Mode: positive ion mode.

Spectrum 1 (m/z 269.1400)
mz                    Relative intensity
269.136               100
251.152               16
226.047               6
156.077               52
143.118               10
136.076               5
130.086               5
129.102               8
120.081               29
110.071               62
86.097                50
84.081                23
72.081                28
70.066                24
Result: By mass alone: 143.118 C7H15N2O+, 136.076 C8H10NO+, 120.081 C8H10N+, 110.071 C5H8N3+, 86.097 C5H12N+, 84.081 C5H10N+, 72.081 C4H10N+, 70.066 C4H8N+. Eluted at 84 s.

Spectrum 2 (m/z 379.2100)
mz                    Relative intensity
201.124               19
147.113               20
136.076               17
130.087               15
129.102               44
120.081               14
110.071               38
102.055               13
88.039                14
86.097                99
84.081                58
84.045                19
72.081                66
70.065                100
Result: By mass alone: 147.113 C6H15N2O2+, 136.076 C8H10NO+, 130.087 C6H12NO2+, 120.081 C8H10N+, 110.071 C5H8N3+, 102.055 C4H8NO2+, 88.039 C3H6NO2+, 86.097 C5H12N+, 84.081 C5H10N+, 84.045 C4H6NO+, 72.081 C4H10N+, 70.065 C4H8N+. Eluted at 128 s.

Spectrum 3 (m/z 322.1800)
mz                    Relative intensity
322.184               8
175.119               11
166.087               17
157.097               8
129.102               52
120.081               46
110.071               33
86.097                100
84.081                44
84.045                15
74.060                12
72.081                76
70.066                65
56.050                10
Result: Candidate ion formulas, none certain: C21H24NO2+ (70% of fragment height); C13H28N3O4S+ (93% of fragment height). The first would be C21H23NO2 as [M+H]+. Assuming C21H24NO2+: assigned ions: 166.087 C9H12NO2+, 120.081 C8H10N+, 86.097 C5H12N+, 84.081 C5H10N+, 84.045 C4H6NO+, 74.060 C3H8NO+, 72.081 C4H10N+, 70.066 C4H8N+, 56.050 C3H6N+. Eluted at 145 s.

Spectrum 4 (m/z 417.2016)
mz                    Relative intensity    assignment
417.201               13                    C22H29N2O6+ (precursor)
253.155               51                    C13H21N2O3+
236.128               64                    C13H18NO3+
173.129               13                    C8H17N2O2+
165.055               14                    C9H9O3+
159.113               13                    C7H15N2O2+
129.102               16
123.044               16                    C7H7O2+
120.081               13                    C8H10N+
110.071               24
86.097                100                   C5H12N+
84.081                16                    C5H10N+
72.081                72                    C4H10N+
70.065                39                    C4H8N+
Result: C22H29N2O6+; most likely C22H28N2O6 as [M+H]+. No structure assigned. Eluted at 159 s.
Candidates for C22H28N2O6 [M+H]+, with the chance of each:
O=C(CCc1ccc(O)c(O)c1)NCCCCNC(=O)CCc1ccc(O)c(O)c1 (in silico), p=0.15
O=C(CCc1ccc(O)cc1O)NCCCCNC(=O)CCc1ccc(O)cc1O, p=0.05
something else, p=0.80

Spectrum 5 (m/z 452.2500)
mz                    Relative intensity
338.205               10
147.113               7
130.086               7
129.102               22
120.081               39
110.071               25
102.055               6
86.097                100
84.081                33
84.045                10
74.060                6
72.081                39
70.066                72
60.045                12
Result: By mass alone: 147.113 C6H15N2O2+, 130.086 C6H12NO2+, 120.081 C8H10N+, 110.071 C5H8N3+, 102.055 C4H8NO2+, 86.097 C5H12N+, 84.081 C5H10N+, 84.045 C4H6NO+, 74.060 C3H8NO+, 72.081 C4H10N+, 70.066 C4H8N+, 60.045 C2H6NO+. Candidate ion formulas, none certain: C21H34N5O6+ (96% of fragment height). Eluted at 199 s.

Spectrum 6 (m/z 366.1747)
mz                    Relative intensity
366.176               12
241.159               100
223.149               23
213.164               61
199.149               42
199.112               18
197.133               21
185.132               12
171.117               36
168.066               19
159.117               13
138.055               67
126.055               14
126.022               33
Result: By mass alone: 171.117 C13H15+, 159.117 C12H15+, 138.055 C7H8NO2+, 126.055 C6H8NO2+. Candidate ion formulas, none certain: C19H28NO4S+ (90% of fragment height). Eluted at 243 s.

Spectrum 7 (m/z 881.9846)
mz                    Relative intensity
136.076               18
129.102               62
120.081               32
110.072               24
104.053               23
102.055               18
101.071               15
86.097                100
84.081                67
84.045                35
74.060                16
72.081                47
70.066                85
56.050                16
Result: By mass alone: 136.076 C8H10NO+, 120.081 C8H10N+, 110.072 C5H8N3+, 102.055 C4H8NO2+, 101.071 C4H9N2O+, 86.097 C5H12N+, 84.081 C5H10N+, 84.045 C4H6NO+, 74.060 C3H8NO+, 72.081 C4H10N+, 70.066 C4H8N+, 56.050 C3H6N+. Eluted at 259 s.

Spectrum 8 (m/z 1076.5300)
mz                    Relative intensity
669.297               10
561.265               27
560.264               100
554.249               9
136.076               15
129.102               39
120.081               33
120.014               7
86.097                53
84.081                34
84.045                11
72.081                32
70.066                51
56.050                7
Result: By mass alone: 136.076 C8H10NO+, 120.081 C8H10N+, 86.097 C5H12N+, 84.081 C5H10N+, 84.045 C4H6NO+, 72.081 C4H10N+, 70.066 C4H8N+, 56.050 C3H6N+. Eluted at 273 s.

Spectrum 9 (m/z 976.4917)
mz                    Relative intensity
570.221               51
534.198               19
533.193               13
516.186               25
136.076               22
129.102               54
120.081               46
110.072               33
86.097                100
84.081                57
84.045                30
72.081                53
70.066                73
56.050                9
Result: By mass alone: 136.076 C8H10NO+, 120.081 C8H10N+, 110.072 C5H8N3+, 86.097 C5H12N+, 84.081 C5H10N+, 84.045 C4H6NO+, 72.081 C4H10N+, 70.066 C4H8N+, 56.050 C3H6N+. Eluted at 289 s.

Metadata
Sample origin: Mus musculus
MS platform: Q Exactive
Sample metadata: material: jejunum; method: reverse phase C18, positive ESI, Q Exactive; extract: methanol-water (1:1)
Study: ABX 3D Mouse Plates 1-16
